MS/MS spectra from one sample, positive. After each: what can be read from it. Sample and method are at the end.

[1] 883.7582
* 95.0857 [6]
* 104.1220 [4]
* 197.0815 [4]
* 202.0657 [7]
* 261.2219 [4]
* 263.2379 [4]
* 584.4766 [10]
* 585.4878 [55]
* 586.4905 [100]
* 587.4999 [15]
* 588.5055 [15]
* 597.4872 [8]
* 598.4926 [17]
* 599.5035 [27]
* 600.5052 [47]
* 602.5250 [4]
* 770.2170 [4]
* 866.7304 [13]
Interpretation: Precursor loses NH3 to 866.7304. Elutes at 678 s. CE 23.

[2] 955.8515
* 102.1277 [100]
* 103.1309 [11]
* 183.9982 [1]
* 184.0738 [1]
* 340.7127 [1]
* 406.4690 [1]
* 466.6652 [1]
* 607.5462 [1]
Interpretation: Best ion formula, uncertain: C61H112NO6+. The selected precursor is its M+1 isotope peak. Estimated probability 0.88. Elutes at 681 s. CE 23.

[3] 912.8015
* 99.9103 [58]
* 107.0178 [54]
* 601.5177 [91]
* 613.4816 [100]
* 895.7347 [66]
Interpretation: C58H106NO6+; most likely C58H102O6 as [M+NH4]+. No structure assigned. Likely class: Glycerolipids. Estimated probability 0.81. Elutes at 683 s. CE 23.
Assigned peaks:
613.4816 C39H65O5+
601.5177 C39H69O4+

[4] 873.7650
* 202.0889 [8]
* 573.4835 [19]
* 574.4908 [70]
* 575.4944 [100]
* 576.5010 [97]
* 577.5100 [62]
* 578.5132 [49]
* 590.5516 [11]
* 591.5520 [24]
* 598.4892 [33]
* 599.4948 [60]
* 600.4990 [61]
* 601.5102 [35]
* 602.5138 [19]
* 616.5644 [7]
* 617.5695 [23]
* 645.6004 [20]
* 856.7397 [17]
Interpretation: Best ion formula, uncertain: C54H101N2O6+. Another ion of the same compound would help confirm this. Elutes at 684 s. CE 23.

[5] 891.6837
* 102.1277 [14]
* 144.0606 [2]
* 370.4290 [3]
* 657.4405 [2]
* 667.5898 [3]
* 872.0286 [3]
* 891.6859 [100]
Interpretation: Best ion formula, uncertain: C55H96KO6+. Another ion of the same compound would help confirm this. Elutes at 685 s. CE 23.

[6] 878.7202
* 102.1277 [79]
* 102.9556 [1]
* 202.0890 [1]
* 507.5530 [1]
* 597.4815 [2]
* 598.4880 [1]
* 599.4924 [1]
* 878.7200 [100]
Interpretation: Best ion formula, uncertain: C54H97NNaO6+. Another ion of the same compound would help confirm this. Estimated probability 0.89. The spectrum may be mixed. Elutes at 686 s. CE 23.
Assigned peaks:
878.7200 C54H97NNaO6+ (precursor)
102.1277 C6H16N+

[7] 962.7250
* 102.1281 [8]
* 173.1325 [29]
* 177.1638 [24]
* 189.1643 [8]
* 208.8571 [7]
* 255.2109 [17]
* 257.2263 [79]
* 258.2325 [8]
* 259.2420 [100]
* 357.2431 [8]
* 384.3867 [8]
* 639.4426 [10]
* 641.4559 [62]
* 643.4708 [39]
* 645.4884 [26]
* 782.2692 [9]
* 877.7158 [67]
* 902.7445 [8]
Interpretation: No annotation. Elutes at 687 s. CE 23.

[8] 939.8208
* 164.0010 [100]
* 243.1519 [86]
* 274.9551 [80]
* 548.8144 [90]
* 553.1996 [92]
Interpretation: Best ion formula, uncertain: C60H108NO6+. The selected precursor is its M+1 isotope peak. Elutes at 688 s. CE 23.

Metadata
Organism: Homo sapiens
MS platform: Thermo Orbitrap Exploris 240
Material: cultured fibroblast cells
Strain: HFF-hTERT fibroblasts
Treatment: HCMV infection (TB40/E-GFP)
Time: 72 hours post infection
This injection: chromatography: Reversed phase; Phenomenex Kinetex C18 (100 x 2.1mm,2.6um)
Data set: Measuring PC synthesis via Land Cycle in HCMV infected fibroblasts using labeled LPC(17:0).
